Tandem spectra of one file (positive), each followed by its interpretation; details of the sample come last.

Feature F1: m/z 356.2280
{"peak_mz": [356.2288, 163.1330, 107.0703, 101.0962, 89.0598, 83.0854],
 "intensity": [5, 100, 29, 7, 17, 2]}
Tentative composition C15H34NO8+. Confidence 0.70. Retention time: 2.2 min.
Peak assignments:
  356.2288 precursor
  163.1330 C8H19O3+ (C7H15NO5 lost)
  107.0703 C4H11O3+
  101.0962 C6H13O+
  89.0598 C4H9O2+

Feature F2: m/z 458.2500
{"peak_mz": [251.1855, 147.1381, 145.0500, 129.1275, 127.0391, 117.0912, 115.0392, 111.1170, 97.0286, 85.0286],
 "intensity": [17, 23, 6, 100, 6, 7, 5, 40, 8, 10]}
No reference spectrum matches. Formula: undetermined. Fragments with one fitting formula: 147.1381 C8H19O2+, 129.1275 C8H17O+, 127.0391 C6H7O3+, 117.0912 C6H13O2+, 111.1170 C8H15+, 97.0286 C5H5O2+, 85.0286 C4H5O2+. Retention time: 2.1 min.

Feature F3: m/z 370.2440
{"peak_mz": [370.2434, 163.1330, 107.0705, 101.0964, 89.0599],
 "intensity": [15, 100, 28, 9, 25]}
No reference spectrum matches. Ranked ion formulas (unconfirmed): C16H36NO8+ (88% of fragment height). The first would be C16H32O8 as [M+NH4]+. If C16H36NO8+: fragment formulas: 163.1330 C8H19O3+, 107.0705 C4H11O3+, 101.0964 C6H13O+, 89.0599 C4H9O2+. Retention time: 2.2 min.

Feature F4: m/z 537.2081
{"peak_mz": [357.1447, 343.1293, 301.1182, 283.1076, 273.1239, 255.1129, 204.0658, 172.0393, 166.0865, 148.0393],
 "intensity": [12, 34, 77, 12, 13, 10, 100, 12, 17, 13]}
Likely formula C25H32N2O11 ([M+H]+, ion C25H33N2O11+). Confidence 0.70. Retention time: 2.3 min.
Peak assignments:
  357.1447 C19H21N2O5+ (C6H12O6 lost)
  343.1293 C18H19N2O5+ (C7H14O6 lost)
  301.1182 C16H17N2O4+
  283.1076 C16H15N2O3+
  273.1239 C15H17N2O3+
  255.1129 C15H15N2O2+
  204.0658 C11H10NO3+
  172.0393 C10H6NO2+
  166.0865 C9H12NO2+
  148.0393 C8H6NO2+

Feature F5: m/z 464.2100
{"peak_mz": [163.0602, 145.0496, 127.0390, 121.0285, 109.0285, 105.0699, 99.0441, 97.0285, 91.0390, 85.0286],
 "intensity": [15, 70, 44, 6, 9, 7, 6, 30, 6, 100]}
Tentative composition C18H35NNaO11+. This ion alone may not settle the call. Confidence 0.60. Retention time: 2.0 min.
Peak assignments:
  163.0602 C6H11O5+
  145.0496 C6H9O4+
  127.0390 C6H7O3+
  121.0285 C7H5O2+
  109.0285 C6H5O2+
  105.0699 C8H9+
  99.0441 C5H7O2+
  97.0285 C5H5O2+
  91.0390 C3H7O3+
  85.0286 C4H5O2+

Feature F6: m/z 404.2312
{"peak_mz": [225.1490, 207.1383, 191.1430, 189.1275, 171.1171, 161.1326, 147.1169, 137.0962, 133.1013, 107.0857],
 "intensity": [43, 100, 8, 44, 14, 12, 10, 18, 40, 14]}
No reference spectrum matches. Formula: undetermined. Fragments with one fitting formula: 171.1171 C13H15+, 161.1326 C12H17+, 147.1169 C11H15+, 137.0962 C9H13O+, 133.1013 C10H13+, 107.0857 C8H11+. Retention time: 2.2 min.

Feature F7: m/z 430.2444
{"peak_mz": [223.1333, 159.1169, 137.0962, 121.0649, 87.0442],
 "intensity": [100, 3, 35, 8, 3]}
Tentative composition C21H36NO8+. Confidence 0.66. Retention time: 2.3 min.
Peak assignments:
  223.1333 C13H19O3+
  137.0962 C9H13O+
  121.0649 C8H9O+

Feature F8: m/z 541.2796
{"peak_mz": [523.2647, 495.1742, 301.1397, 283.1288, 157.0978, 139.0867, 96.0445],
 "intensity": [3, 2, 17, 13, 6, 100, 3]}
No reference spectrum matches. Formula: undetermined. Fragments with one fitting formula: 157.0978 C7H13N2O2+, 139.0867 C7H11N2O+. Retention time: 2.2 min.

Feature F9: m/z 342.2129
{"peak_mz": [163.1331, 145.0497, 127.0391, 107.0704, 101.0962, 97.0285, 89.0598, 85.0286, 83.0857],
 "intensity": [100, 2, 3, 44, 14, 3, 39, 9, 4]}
[M+NH4]+ of C14H28O8; probably CCCCOCCOCCOC1OC(CO)C(O)C(O)C1O or a near isomer. Confidence 0.74. Retention time: 2.2 min.
Chance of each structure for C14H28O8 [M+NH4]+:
  CCCCOCCOCCOC1OC(CO)C(O)C(O)C1O: 0.74
  other: 0.26
Peak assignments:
  163.1331 C8H19O3+ (C6H13NO5 lost)
  107.0704 C4H11O3+
  101.0962 C6H13O+
  89.0598 C4H9O2+
  85.0286 C4H5O2+

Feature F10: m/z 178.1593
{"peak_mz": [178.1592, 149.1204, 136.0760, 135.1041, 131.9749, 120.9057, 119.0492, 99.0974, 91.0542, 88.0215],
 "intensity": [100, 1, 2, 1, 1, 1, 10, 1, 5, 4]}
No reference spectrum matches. Formula: undetermined. Fragments with one fitting formula: 91.0542 C7H7+. Retention time: 2.1 min.

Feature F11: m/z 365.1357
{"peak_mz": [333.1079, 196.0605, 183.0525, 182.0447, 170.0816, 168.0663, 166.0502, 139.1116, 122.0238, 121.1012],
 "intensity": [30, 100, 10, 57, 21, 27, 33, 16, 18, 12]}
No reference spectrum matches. Ranked ion formulas (unconfirmed): C17H21N2O7+ (91% of fragment height). Fragments with one fitting formula: 170.0816 C8H12NO3+, 168.0663 C8H10NO3+, 139.1116 C9H15O+, 121.1012 C9H13+. Retention time: 2.0 min.

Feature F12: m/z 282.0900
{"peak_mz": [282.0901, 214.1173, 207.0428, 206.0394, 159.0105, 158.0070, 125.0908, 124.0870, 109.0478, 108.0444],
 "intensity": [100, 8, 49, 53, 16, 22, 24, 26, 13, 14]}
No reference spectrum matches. Formula: undetermined. Fragments with one fitting formula: 124.0870 C6H10N3+, 108.0444 C6H6NO+. Retention time: 2.0 min.

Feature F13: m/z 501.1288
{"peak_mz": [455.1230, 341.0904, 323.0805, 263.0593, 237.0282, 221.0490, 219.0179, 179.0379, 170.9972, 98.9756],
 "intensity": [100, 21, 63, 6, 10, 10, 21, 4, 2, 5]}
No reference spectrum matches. Ranked ion formulas (unconfirmed): C19H25N4O10S+ (92% of fragment height). Precursor loses CH2O2 to 455.1230. Retention time: 2.1 min.

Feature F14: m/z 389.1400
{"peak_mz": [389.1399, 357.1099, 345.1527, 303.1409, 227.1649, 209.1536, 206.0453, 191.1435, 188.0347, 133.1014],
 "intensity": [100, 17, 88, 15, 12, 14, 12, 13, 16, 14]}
Tentative composition C15H26NaO10+. Confidence 0.51. Retention time: 2.4 min.
Peak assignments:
  389.1399 precursor
  345.1527 C14H26NaO8+ (CO2 lost)
  303.1409 C12H24NaO7+ (C3H2O3 lost)
  227.1649 C13H23O3+ (C2H3NaO7 lost)
  209.1536 C13H21O2+ (C2H5NaO8 lost)
  191.1435 C13H19O+ (C2H7NaO9 lost)
  133.1014 C10H13+

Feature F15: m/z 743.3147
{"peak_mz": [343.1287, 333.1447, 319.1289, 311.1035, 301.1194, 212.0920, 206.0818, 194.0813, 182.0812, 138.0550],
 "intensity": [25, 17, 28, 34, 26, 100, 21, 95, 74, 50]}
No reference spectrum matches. Formula: undetermined. Fragments with one fitting formula: 138.0550 C7H8NO2+. Retention time: 2.4 min.

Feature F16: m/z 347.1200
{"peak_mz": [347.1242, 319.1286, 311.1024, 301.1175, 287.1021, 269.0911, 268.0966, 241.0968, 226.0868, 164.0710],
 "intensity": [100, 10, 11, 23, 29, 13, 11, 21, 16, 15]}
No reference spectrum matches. Formula: undetermined. Retention time: 2.0 min.

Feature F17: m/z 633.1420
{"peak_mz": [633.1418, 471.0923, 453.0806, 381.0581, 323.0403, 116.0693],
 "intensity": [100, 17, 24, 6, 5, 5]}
Likely formula C27H30O16 ([M+Na]+, ion C27H30NaO16+). Confidence 0.72. Retention time: 2.2 min.
Chance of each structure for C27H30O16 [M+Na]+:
  2''-O-Galactopyranosylorientin, O=c1cc(-c2ccc(O)c(O)c2)oc2c(C3OC(CO)C(O)C(O)C3OC3OC(CO)C(O)C(O)C3O)c(O)cc(O)c12: 0.13
  Lutonarin, O=c1cc(-c2ccc(O)c(O)c2)oc2cc(OC3OC(CO)C(O)C(O)C3O)c(C3OC(CO)C(O)C(O)C3O)c(O)c12: 0.11
  Meloside L, O=c1cc(-c2ccc(O)c(O)c2)oc2cc(O)c(C3OC(CO)C(O)C(O)C3OC3OC(CO)C(O)C(O)C3O)c(O)c12: 0.10
  other: 0.66
Peak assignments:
  633.1418 precursor
  471.0923 C23H19O11+ (C4H11NaO5 lost)
  453.0806 C21H18NaO10+ (C6H12O6 lost)
  381.0581 C18H14NaO8+
  323.0403 C14H11O9+

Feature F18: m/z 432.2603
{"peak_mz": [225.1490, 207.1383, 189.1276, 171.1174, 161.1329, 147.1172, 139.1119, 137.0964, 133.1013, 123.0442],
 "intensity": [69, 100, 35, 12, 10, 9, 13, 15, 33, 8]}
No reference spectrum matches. Ranked ion formulas (unconfirmed): C21H38NO8+ (100% of fragment height). The first would be C21H34O8 as [M+NH4]+. If C21H38NO8+: fragments: 225.1490 C13H21O3+, 207.1383 C13H19O2+, 189.1276 C13H17O+, 171.1174 C13H15+, 161.1329 C12H17+, 147.1172 C11H15+, 139.1119 C9H15O+, 137.0964 C9H13O+, 133.1013 C10H13+, 123.0442 C7H7O2+. Retention time: 2.3 min.

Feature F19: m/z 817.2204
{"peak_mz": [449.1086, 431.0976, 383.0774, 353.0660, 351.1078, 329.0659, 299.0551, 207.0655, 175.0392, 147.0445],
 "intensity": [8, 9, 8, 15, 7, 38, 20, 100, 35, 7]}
[M+H]+ of C38H40O20; a weak lead is 7-O-(6-sinapoylglucosyl)isoorientin, COc1cc(C=CC(=O)OCC2OC(Oc3cc4oc(-c5ccc(O)c(O)c5)cc(=O)c4c(O)c3C3OC(CO)C(O)C(O)C3O)C(O)C(O)C2O)cc(OC)c1O or something close to it. Class: Flavonoids. Confidence 0.53. Retention time: 2.4 min.
Chance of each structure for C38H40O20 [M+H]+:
  7-O-(6-sinapoylglucosyl)isoorientin, COc1cc(C=CC(=O)OCC2OC(Oc3cc4oc(-c5ccc(O)c(O)c5)cc(=O)c4c(O)c3C3OC(CO)C(O)C(O)C3O)C(O)C(O)C2O)cc(OC)c1O: 0.27
  other: 0.73
Peak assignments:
  449.1086 C21H21O11+
  431.0976 C21H19O10+
  383.0774 C20H15O8+
  353.0660 C19H13O7+
  351.1078 C17H19O8+
  329.0659 C17H13O7+
  299.0551 C16H11O6+
  207.0655 C11H11O4+
  175.0392 C10H7O3+
  147.0445 C9H7O2+

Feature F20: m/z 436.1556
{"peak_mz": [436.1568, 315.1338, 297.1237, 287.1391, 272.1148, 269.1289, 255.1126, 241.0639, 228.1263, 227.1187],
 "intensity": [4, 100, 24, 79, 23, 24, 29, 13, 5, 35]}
Tentative composition C20H26N3O6S+. Confidence 0.66. Retention time: 2.3 min.
Peak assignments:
  436.1568 precursor
  315.1338 C17H19N2O4+ (C3H7NO2S lost)
  297.1237 C17H17N2O3+ (C3H9NO3S lost)
  287.1391 C16H19N2O3+ (C4H7NO3S lost)
  272.1148 C15H16N2O3+•
  269.1289 C16H17N2O2+ (C4H9NO4S lost)
  255.1126 C15H15N2O2+ (C5H11NO4S lost)
  227.1187 C14H15N2O+

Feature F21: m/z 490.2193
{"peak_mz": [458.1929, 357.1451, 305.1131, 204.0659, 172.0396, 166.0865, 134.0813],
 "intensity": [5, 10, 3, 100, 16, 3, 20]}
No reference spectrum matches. Ranked ion formulas (unconfirmed): C24H32N3O8+ (100% of fragment height). Fragments with one fitting formula: 134.0813 C5H12NO3+. Retention time: 2.5 min.

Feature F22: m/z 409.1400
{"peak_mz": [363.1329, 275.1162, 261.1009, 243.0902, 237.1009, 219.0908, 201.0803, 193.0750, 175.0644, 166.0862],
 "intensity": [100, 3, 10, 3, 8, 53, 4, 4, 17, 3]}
Likely metal adduct ion. Confidence 0.68. Retention time: 2.2 min.

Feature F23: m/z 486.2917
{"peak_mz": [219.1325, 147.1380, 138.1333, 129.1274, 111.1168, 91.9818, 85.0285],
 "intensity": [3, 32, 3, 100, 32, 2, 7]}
Likely formula C21H40O11 ([M+NH4]+, ion C21H44NO11+). Confidence 0.88. Retention time: 2.1 min.
Peak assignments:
  147.1380 C8H19O2+
  129.1274 C8H17O+
  111.1168 C8H15+
  85.0285 C4H5O2+

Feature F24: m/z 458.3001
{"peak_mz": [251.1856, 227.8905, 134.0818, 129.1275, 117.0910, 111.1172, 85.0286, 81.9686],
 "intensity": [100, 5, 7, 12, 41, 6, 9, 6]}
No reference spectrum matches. Formula: undetermined. Fragments with one fitting formula: 134.0818 C5H12NO3+, 129.1275 C8H17O+, 117.0910 C6H13O2+, 111.1172 C8H15+, 85.0286 C4H5O2+. Retention time: 2.2 min.

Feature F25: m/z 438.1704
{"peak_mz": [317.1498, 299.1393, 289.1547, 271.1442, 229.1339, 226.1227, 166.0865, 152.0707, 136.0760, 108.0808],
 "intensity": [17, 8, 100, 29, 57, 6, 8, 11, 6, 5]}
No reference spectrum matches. Ranked ion formulas (unconfirmed): C20H28N3O6S+ (100% of fragment height). The first would be C20H27N3O6S as [M+H]+. If C20H28N3O6S+: peaks explained: 317.1498 C17H21N2O4+, 299.1393 C17H19N2O3+, 289.1547 C16H21N2O3+, 271.1442 C16H19N2O2+, 229.1339 C14H17N2O+, 166.0865 C9H12NO2+, 152.0707 C8H10NO2+, 136.0760 C8H10NO+, 108.0808 C7H10N+. Retention time: 2.4 min.

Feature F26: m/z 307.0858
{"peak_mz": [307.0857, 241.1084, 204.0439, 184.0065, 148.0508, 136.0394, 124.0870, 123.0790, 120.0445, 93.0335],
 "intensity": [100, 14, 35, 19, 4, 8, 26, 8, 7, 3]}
Likely Cc1cc(C)nc(NS(=O)(=O)c2ccc(NC=O)cc2)n1 (C13H14N4O3S, [M+H]+). Confidence 0.73. Retention time: 2.0 min.
Chance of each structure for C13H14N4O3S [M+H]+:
  Cc1cc(C)nc(NS(=O)(=O)c2ccc(NC=O)cc2)n1: 0.73
  other: 0.27
Peak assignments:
  307.0857 precursor
  241.1084 C13H13N4O+ (H2O2S lost)
  204.0439 C6H10N3O3S+ (C7H5N lost)
  184.0065 C7H6NO3S+ (C6H9N3 lost)
  148.0508 C7H6N3O+ (C6H9NO2S lost)
  136.0394 C7H6NO2+ (C6H9N3OS lost)
  124.0870 C6H10N3+ (C7H5NO3S lost)
  123.0790 C6H9N3+•
  120.0445 C7H6NO+ (C6H9N3O2S lost)
  93.0335 C6H5O+

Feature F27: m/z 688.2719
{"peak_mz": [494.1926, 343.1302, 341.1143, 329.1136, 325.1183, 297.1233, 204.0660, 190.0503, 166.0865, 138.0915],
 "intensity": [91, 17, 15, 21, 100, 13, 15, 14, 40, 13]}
Likely formula C33H41N3O13 ([M+H]+, ion C33H42N3O13+). Confidence 0.72. Retention time: 2.5 min.
Peak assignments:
  494.1926 C26H28N3O7+ (C7H14O6 lost)
  343.1302 C18H19N2O5+
  341.1143 C18H17N2O5+
  329.1136 C17H17N2O5+
  325.1183 C18H17N2O4+
  297.1233 C17H17N2O3+
  204.0660 C11H10NO3+
  190.0503 C10H8NO3+
  166.0865 C9H12NO2+
  138.0915 C8H12NO+

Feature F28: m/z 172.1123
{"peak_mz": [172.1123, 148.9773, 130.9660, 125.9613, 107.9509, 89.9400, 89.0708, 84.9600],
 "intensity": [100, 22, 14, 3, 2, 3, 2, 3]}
Likely inorganic or metal-containing ion. Confidence 0.80. Retention time: 2.1 min.

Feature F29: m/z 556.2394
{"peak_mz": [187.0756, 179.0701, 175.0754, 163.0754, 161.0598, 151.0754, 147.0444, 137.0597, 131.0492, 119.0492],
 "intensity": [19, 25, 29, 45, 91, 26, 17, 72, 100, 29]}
[M+NH4]+ of C26H34O12; a weak lead is COc1cc(C(OC2OC(CO)C(O)C(O)C2O)C(CO)Oc2ccc(C=CCO)cc2OC)ccc1O or something close to it. Confidence 0.53. Retention time: 2.0 min.
Chance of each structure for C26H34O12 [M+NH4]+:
  Citrusin A, COc1cc(C=CCO)ccc1OC(CO)C(O)c1ccc(OC2OC(CO)C(O)C(O)C2O)c(OC)c1: 0.30
  COc1ccc(C(OC2OC(CO)C(O)C(O)C2O)C(CO)Oc2ccc(C=CCO)cc2OC)cc1O: 0.13
  COc1cc(C(OC2OC(CO)C(O)C(O)C2O)C(CO)Oc2ccc(C=CCO)cc2OC)ccc1O: 0.11
  COc1cc(C(O)C(CO)Oc2ccc(C=CCOC3OC(CO)C(O)C(O)C3O)cc2OC)ccc1O: 0.07
  COc1cc(C(O)C(COC2OC(CO)C(O)C(O)C2O)Oc2ccc(C=CCO)cc2OC)ccc1O: 0.07
  other: 0.32
Peak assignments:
  187.0756 C12H11O2+
  179.0701 C10H11O3+
  175.0754 C11H11O2+
  163.0754 C10H11O2+
  161.0598 C10H9O2+
  151.0754 C9H11O2+
  147.0444 C9H7O2+
  137.0597 C8H9O2+
  131.0492 C9H7O+
  119.0492 C8H7O+

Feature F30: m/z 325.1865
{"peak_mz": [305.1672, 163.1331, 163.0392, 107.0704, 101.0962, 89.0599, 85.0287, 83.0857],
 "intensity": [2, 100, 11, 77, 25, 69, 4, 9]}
[M+H]+ of C14H28O8; probably CCCCOCCOCCOC1OC(CO)C(O)C(O)C1O or a near isomer. Confidence 0.72. Retention time: 2.2 min.
Chance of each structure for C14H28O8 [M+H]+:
  CCCCOCCOCCOC1OC(CO)C(O)C(O)C1O: 0.72
  other: 0.28
Peak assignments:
  163.1331 C8H19O3+ (C6H10O5 lost)
  163.0392 C9H7O3+ (C5H22O5 lost)
  107.0704 C4H11O3+
  101.0962 C6H13O+
  89.0599 C4H9O2+
  83.0857 C6H11+

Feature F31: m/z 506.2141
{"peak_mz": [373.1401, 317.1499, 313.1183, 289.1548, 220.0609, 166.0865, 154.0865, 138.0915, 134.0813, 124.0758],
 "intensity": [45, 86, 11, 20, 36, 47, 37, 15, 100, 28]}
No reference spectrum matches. Ranked ion formulas (unconfirmed): C24H32N3O9+ (100% of fragment height). Fragments with one fitting formula: 154.0865 C8H12NO2+, 138.0915 C8H12NO+, 134.0813 C5H12NO3+, 124.0758 C7H10NO+. Retention time: 2.3 min.

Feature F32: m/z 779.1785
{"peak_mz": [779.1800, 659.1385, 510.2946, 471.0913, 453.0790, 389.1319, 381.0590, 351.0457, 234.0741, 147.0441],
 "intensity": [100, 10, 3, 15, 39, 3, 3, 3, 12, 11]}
[M+Na]+ of C36H36O18; a weak lead is Isovitexin 7-O-(6'''-caffeoyl)-glucopyranoside, O=C(C=Cc1ccc(O)c(O)c1)OCC1OC(Oc2cc3oc(-c4ccc(O)cc4)cc(=O)c3c(O)c2C2OC(CO)C(O)C(O)C2O)C(O)C(O)C1O or something close to it. This scan alone may not settle the call. Confidence 0.50. Retention time: 2.4 min.
Chance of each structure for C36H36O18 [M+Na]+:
  Isovitexin 7-O-(6'''-caffeoyl)-glucopyranoside, O=C(C=Cc1ccc(O)c(O)c1)OCC1OC(Oc2cc3oc(-c4ccc(O)cc4)cc(=O)c3c(O)c2C2OC(CO)C(O)C(O)C2O)C(O)C(O)C1O: 0.09
  O=C(C=Cc1ccc(O)c(O)c1)OCC1OC(OC2C(c3c(O)cc4oc(-c5ccc(O)cc5)cc(=O)c4c3O)OC(CO)C(O)C2O)C(O)C(O)C1O: 0.05
  other: 0.86
Peak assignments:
  779.1800 precursor
  453.0790 C21H18NaO10+
  381.0590 C18H14NaO8+
  147.0441 C9H7O2+

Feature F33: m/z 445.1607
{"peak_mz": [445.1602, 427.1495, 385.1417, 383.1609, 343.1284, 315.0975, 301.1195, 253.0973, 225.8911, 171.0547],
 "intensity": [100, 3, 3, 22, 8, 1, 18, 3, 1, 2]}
Likely metal adduct ion. Confidence 0.72. Retention time: 2.0 min.

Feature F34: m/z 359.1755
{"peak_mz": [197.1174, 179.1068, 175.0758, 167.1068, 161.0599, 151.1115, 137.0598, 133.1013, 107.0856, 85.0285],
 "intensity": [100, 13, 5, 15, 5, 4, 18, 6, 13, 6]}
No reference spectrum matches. Ranked ion formulas (unconfirmed): C15H27N4O4S+ (100% of fragment height). Fragments with one fitting formula: 133.1013 C10H13+, 107.0856 C8H11+, 85.0285 C4H5O2+. Retention time: 2.2 min.

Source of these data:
Organism or sample type: Cucumis melo
Mass spectrometer: q-exactive
Time: 45 days plant
Material: leaf
Treatment: untreated seeds (control)
Study: Bacterized plants 2 - control and 3610
MassIVE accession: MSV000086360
